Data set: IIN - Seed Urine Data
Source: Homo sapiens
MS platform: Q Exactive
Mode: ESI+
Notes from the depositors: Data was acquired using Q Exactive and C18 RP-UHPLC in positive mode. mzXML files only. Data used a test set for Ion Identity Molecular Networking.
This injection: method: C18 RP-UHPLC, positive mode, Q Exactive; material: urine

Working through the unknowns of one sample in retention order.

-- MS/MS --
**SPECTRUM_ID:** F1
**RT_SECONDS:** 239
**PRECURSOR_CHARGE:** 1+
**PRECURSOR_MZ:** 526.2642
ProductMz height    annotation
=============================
351.241   8
350.233   100       C20H32NO4+
332.222   4
123.044   7         C7H7O2+
102.091   67
84.081    30
ID: Best ion formula, uncertain: C26H40NO10+. The call may need more than this one scan. (p = 0.69)

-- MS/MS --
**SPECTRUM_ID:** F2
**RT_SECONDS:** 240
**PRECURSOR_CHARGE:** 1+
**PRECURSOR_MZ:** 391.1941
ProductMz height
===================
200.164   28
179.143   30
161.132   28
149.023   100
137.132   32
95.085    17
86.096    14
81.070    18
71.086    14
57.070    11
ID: By mass alone: 161.132 C12H17+, 137.132 C10H17+, 95.085 C7H11+, 86.096 C5H12N+, 81.070 C6H9+, 71.086 C5H11+, 57.070 C4H9+.

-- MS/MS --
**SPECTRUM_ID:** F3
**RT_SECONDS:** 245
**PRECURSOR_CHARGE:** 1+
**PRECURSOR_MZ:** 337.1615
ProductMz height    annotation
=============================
337.162   76        C16H26NaO6+ precursor
175.111   9         C12H15O+
157.101   7         C12H13+
147.117   11        C11H15+
133.101   30        C10H13+
131.085   7         C10H11+
105.070   9         C8H9+
91.054    21        C7H7+
85.028    100       C4H5O2+
60.081    16
ID: C16H26NaO6+; most likely C16H26O6 as [M+Na]+. No structure assigned. This ion alone may not settle the call. (p = 0.89)

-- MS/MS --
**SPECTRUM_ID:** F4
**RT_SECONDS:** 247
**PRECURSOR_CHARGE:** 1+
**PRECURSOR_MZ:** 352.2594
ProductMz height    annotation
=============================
307.201   41        C17H27N2O3+ (loss of C2H7N)
289.190   4         C17H25N2O2+ (loss of C2H9NO)
272.128   5
247.180   19        C15H23N2O+
189.055   5         C11H9O3+
183.121   4
182.118   100       C10H16NO2+
164.107   11        C10H14NO+
126.091   5         C7H12NO+
122.096   22        C8H12N+
ID: Best ion formula, uncertain: C19H34N3O3+. (p = 0.82)

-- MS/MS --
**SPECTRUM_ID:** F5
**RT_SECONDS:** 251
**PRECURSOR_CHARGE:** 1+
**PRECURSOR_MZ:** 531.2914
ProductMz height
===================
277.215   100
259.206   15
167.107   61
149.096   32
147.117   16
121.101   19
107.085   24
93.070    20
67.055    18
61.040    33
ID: Formula candidates: C25H43N2O10+, score 0.30. By mass alone: 149.096 C10H13O+, 147.117 C11H15+, 121.101 C9H13+, 107.085 C8H11+, 93.070 C7H9+, 67.055 C5H7+.

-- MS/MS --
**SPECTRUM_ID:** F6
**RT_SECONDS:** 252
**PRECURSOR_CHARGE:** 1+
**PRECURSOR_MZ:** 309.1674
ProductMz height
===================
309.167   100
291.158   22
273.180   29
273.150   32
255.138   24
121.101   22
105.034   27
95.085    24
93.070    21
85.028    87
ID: By mass alone: 121.101 C9H13+, 95.085 C7H11+, 93.070 C7H9+, 85.028 C4H5O2+.

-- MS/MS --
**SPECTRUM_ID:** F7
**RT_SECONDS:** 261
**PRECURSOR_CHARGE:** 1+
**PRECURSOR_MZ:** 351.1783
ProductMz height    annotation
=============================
351.177   100       C17H28NaO6+ precursor
315.194   9
305.126   8
177.164   9         C13H21+
107.085   10        C8H11+
105.070   9         C8H9+
95.085    13        C7H11+
93.070    10        C7H9+
85.029    16        C4H5O2+
81.070    13        C6H9+
ID: Best ion formula, uncertain: C17H28NaO6+. The call may need more than this one scan. (p = 0.53)

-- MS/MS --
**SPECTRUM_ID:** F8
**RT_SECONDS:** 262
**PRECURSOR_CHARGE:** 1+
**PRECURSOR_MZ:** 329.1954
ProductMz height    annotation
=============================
293.174   39        C17H25O4+ (loss of 2 H2O)
275.164   100       C17H23O3+ (loss of 3 H2O)
257.154   57        C17H21O2+ (loss of H8O4)
247.170   19        C16H23O2+ (loss of CH6O4)
229.159   24        C16H21O+
211.148   21        C16H19+
133.101   17        C10H13+
95.086    17        C7H11+
85.028    22        C4H5O2+
81.070    20        C6H9+
ID: C17H29O6+; most likely C17H28O6 as [M+H]+. No structure assigned. (p = 0.77)

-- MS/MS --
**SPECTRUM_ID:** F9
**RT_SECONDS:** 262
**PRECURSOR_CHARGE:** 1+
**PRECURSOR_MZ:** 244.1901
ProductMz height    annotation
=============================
226.216   100
226.181   70        C13H24NO2+ (loss of H2O)
189.163   22
180.175   26        C12H22N+ (loss of CH2O2 + H2O)
163.148   17        C12H19+ (loss of CH7NO3)
109.101   17        C8H13+
100.075   20        C5H10NO+
95.085    31        C7H11+
81.070    29        C6H9+
69.070    22        C5H9+
ID: C13H26NO3+; most likely C13H25NO3 as [M+H]+. No structure assigned. (p = 0.91).
Chance of each structure for C13H25NO3 [M+H]+: 13-amino-13-oxotridecanoic acid, NC(=O)CCCCCCCCCCCC(=O)O (in silico) 0.09 | N-Undecanoylglycine, CCCCCCCCCCC(=O)NCC(=O)O 0.05 | none of these 0.86

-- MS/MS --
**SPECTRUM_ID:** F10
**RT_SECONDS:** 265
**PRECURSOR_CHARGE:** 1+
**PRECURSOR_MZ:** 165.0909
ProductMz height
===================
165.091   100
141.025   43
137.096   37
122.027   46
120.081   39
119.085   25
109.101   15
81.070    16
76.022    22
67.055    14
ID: Precursor loses CO to 137.096, CH2O2 to 119.085. By mass alone: 137.096 C9H13O+, 120.081 C8H10N+, 119.085 C9H11+, 109.101 C8H13+, 81.070 C6H9+, 67.055 C5H7+. Often a marker: 120.081 (phenylalanine immonium); isomers are possible.

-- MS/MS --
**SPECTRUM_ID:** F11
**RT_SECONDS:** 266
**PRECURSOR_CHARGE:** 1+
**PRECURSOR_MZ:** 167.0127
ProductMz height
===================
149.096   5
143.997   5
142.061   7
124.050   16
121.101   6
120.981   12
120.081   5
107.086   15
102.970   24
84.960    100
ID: Reads as inorganic or metal-containing ion. A better scan would help confirm this. (p = 0.78)

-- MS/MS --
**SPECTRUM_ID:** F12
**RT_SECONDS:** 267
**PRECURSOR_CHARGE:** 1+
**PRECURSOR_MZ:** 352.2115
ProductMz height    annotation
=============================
329.127   19
293.139   39        C16H21O5+ (loss of C3H9N)
209.117   19        C12H17O3+
191.107   52        C12H15O2+
189.091   100       C12H13O2+
164.037   19
133.028   17        C8H5O2+
122.027   37
105.033   40        C7H5O+
85.028    92        C4H5O2+
ID: Best ion formula, uncertain: C19H30NO5+. (p = 0.77)

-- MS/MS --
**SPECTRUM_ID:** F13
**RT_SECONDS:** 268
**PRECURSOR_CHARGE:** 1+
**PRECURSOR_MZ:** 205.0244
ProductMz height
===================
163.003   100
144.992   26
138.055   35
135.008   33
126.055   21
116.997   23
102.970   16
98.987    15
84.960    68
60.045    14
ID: Likely calcium adduct ion: CaC3H9N4O4+. (p = 0.82)

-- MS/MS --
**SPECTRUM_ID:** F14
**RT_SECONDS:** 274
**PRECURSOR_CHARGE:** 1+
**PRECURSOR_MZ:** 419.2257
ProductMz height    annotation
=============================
225.185   32        C14H25O2+
207.174   89        C14H23O+
189.164   77        C14H21+
179.180   34        C13H23+
123.117   50        C9H15+
109.101   66        C8H13+
97.101    42        C7H13+
95.085    100       C7H11+
83.086    27        C6H11+
81.070    70        C6H9+
ID: C20H35O9+; most likely C20H34O9 as [M+H]+. No structure assigned. (p = 0.86)

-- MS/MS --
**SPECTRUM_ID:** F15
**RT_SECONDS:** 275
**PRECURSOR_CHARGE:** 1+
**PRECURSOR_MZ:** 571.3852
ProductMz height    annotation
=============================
404.291   17        C23H38N3O3+
305.185   77        C17H25N2O3+
279.207   15        C16H27N2O2+
245.164   16        C15H21N2O+
202.107   37        C9H16NO4+
180.102   100       C10H14NO2+
166.086   37        C9H12NO2+
145.049   11        C6H9O4+
138.091   14        C8H12NO+
123.117   8         C9H15+
ID: Best ion formula, uncertain: C32H51N4O5+. (p = 0.57)

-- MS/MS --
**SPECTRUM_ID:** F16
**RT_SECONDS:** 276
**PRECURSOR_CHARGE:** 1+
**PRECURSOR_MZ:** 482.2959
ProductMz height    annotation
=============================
271.226   85        C16H31O3+
253.216   98        C16H29O2+
235.206   100       C16H27O+
217.195   84        C16H25+
207.211   54        C15H27+
114.066   40
109.101   60        C8H13+
95.085    64        C7H11+
81.070    52        C6H9+
69.070    43        C5H9+
ID: C22H44NO10+; most likely C22H40O10 as [M+NH4]+. No structure assigned. Class: Fatty Acyls. (p = 0.81)

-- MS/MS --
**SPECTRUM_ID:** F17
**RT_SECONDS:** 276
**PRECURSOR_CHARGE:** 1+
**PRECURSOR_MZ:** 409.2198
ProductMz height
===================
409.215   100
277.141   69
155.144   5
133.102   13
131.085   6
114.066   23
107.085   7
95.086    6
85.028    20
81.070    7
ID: By mass alone: 133.102 C10H13+, 131.085 C10H11+, 114.066 C4H8N3O+, 107.085 C8H11+, 95.086 C7H11+, 85.028 C4H5O2+, 81.070 C6H9+.

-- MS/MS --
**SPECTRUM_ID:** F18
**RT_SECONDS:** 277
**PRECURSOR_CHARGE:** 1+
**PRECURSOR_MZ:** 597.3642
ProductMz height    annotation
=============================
430.270   24        C24H36N3O4+
305.186   24        C17H25N2O3+
287.176   5         C17H23N2O2+
245.166   6         C15H21N2O+
181.105   4
180.102   100       C10H14NO2+
168.102   12        C9H14NO2+
166.086   7         C9H12NO2+
138.091   5         C8H12NO+
126.091   4
ID: Tentatively Stercobilinogen, CCC1C(=O)NC(Cc2[nH]c(Cc3[nH]c(CC4NC(=O)C(C)C4CC)c(C)c3CCC(=O)O)c(CCC(=O)O)c2C)C1C (C33H48N4O6, [M+H]+). Class: Tetrapyrroles and derivatives. (p = 0.60).
Chance of each structure for C33H48N4O6 [M+H]+: Stercobilinogen, CCC1C(=O)NC(Cc2[nH]c(Cc3[nH]c(CC4NC(=O)C(C)C4CC)c(C)c3CCC(=O)O)c(CCC(=O)O)c2C)C1C 0.60 | none of these 0.40

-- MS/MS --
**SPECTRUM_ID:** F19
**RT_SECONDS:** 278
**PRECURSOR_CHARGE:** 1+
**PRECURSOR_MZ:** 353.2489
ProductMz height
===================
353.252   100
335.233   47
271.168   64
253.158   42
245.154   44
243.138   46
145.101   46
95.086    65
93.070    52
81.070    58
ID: By mass alone: 145.101 C11H13+, 95.086 C7H11+, 93.070 C7H9+, 81.070 C6H9+.

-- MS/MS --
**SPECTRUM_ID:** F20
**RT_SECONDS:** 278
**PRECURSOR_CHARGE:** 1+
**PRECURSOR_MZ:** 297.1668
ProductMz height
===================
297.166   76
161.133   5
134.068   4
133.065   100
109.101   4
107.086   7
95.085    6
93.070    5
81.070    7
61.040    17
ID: By mass alone: 107.086 C8H11+, 95.085 C7H11+, 81.070 C6H9+.

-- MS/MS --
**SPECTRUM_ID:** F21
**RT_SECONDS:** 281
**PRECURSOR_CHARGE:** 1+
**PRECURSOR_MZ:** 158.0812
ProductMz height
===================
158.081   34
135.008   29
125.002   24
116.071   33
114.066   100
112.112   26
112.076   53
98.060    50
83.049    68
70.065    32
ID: C7H12NO3+; most likely C7H11NO3 as [M+H]+. No structure assigned.

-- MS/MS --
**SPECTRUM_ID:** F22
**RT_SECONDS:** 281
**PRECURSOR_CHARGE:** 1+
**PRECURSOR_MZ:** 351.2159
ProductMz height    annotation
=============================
351.215   100       C20H31O5+ precursor
293.175   11        C17H25O4+ (loss of C3H6O)
287.116   11
145.102   9         C11H13+
135.117   10        C10H15+
99.044    41        C5H7O2+
95.086    9         C7H11+
93.070    10        C7H9+
85.028    78        C4H5O2+
81.070    22        C6H9+
ID: C20H31O5+; most likely C20H30O5 as [M+H]+. No structure assigned. (p = 0.85).
Chance of each structure for C20H30O5 [M+H]+: Andrographolide, C=C1CCC2C(C)(CO)C(O)CCC2(C)C1CC=C1C(=O)OCC1O 0.27 | none of these 0.73

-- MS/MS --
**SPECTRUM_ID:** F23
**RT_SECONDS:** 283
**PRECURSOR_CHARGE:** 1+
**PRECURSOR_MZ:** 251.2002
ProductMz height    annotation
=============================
211.108   100
209.117   40
131.086   31        C10H11+
121.101   49        C9H13+
109.101   38        C8H13+
107.085   46        C8H11+
95.085    78        C7H11+
93.070    41        C7H9+
81.070    91        C6H9+
67.055    50        C5H7+
ID: Ion formula C16H27O2+; adduct and structure open. (p = 1.00)

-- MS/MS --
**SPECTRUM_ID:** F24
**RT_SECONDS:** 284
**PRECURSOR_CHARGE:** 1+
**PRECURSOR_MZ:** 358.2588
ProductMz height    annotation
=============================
358.258   65        C19H36NO5+ precursor
155.143   44        C10H19O+
137.132   56        C10H17+
135.117   27        C10H15+
107.085   26        C8H11+
95.086    100       C7H11+
85.029    31        C4H5O2+
81.070    86        C6H9+
67.055    35        C5H7+
60.081    26        C3H10N+
ID: C19H36NO5+; most likely C19H35NO5 as [M+H]+. No structure assigned. (p = 0.72).
Chance of each structure for C19H35NO5 [M+H]+: CCCCCCC=CCC(O)CC(=O)OC(CCC(=O)[O-])[N+](C)(C)C (in silico) 0.08 | none of these 0.92

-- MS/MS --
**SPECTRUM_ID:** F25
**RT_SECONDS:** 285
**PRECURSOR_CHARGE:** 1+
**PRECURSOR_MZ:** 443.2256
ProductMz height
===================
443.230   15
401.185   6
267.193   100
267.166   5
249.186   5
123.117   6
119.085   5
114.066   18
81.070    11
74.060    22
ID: Best ion formula, uncertain: C22H35O9+. A better scan would help confirm this.

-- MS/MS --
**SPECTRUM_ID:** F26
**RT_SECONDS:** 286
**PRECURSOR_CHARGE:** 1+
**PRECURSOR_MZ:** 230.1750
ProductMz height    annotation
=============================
188.164   11        C10H22NO2+ (loss of C2H2O)
184.169   14        C11H22NO+ (loss of CH2O2)
147.117   3
143.162   4
142.159   100       C9H20N+ (loss of C3H4O3)
70.065    3
69.070    4         C5H9+
ID: Likely 2-acetamidodecanoic acid, CCCCCCCCC(NC(C)=O)C(=O)O (C12H23NO3, [M+H]+). Class: Carboxylic acids and derivatives. (p = 0.74).
Chance of each structure for C12H23NO3 [M+H]+: 2-acetamidodecanoic acid, CCCCCCCCC(NC(C)=O)C(=O)O 0.74 | none of these 0.26

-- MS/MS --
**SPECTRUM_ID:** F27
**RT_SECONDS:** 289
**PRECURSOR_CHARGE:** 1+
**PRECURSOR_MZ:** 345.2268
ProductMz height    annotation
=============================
309.206   45        C18H29O4+ (loss of 2 H2O)
291.195   100       C18H27O3+ (loss of 3 H2O)
273.185   32        C18H25O2+ (loss of H8O4)
263.201   23        C17H27O2+ (loss of CH6O4)
95.086    31        C7H11+
94.032    46
93.070    20        C7H9+
81.070    27        C6H9+
77.006    55
67.055    17        C5H7+
ID: C18H33O6+; most likely C18H32O6 as [M+H]+. No structure assigned. (p = 0.83)

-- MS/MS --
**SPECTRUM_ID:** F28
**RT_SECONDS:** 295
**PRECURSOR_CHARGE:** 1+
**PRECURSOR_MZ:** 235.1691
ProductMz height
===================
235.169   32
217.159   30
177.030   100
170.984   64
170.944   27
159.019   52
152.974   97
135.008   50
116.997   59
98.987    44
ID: Precursor loses H2O to 217.159.

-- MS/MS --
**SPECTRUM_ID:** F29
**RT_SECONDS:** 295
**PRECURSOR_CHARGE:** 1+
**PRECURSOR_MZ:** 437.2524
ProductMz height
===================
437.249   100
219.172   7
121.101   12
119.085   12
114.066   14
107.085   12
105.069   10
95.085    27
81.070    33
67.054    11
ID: By mass alone: 121.101 C9H13+, 119.085 C9H11+, 114.066 C4H8N3O+, 107.085 C8H11+, 105.069 C8H9+, 95.085 C7H11+, 81.070 C6H9+, 67.054 C5H7+.

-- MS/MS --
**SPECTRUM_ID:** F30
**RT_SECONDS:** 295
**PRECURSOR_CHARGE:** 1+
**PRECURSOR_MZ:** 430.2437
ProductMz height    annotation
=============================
412.283   36
337.252   28
219.175   96        C15H23O+
177.127   66        C12H17O+
163.111   100       C11H15O+
133.101   35        C10H13+
133.065   74        C9H9O+
119.086   98        C9H11+
109.101   30        C8H13+
95.085    53        C7H11+
ID: Best ion formula, uncertain: C21H36NO8+. (p = 0.59)

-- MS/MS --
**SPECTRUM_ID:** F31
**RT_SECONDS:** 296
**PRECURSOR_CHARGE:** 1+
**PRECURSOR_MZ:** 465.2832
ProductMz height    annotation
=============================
465.283   82        C26H41O7+ precursor
289.178   100
235.205   45        C16H27O+
217.195   87        C16H25+
141.018   38        C6H5O4+
114.066   38
97.101    33        C7H13+
95.086    34        C7H11+
81.070    44        C6H9+
69.070    46        C5H9+
ID: Best ion formula, uncertain: C26H41O7+. A better scan would help confirm this. (p = 0.87)

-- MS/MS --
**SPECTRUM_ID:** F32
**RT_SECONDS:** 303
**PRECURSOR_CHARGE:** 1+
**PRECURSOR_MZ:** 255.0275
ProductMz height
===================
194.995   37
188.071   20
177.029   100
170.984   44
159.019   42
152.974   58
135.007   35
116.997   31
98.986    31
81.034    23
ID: Formula candidates: C9H8ClN4O3+, score 0.18. By mass alone: 81.034 C5H5O+.

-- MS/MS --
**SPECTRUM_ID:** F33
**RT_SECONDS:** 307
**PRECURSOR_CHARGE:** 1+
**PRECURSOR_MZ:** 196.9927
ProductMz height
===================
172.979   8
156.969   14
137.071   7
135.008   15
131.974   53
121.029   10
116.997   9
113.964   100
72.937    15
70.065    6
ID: Reads as inorganic or metal-containing ion. (p = 0.80)

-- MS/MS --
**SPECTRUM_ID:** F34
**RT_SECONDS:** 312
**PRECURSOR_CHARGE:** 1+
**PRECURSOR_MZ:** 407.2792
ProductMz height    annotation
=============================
367.117   13
323.129   25
299.115   50
281.105   100
149.096   61        C10H13O+
107.086   79        C8H11+
105.070   14        C8H9+
93.070    26        C7H9+
81.070    26        C6H9+
69.070    36        C5H9+
ID: Best ion formula, uncertain: C24H39O5+. (p = 0.70)
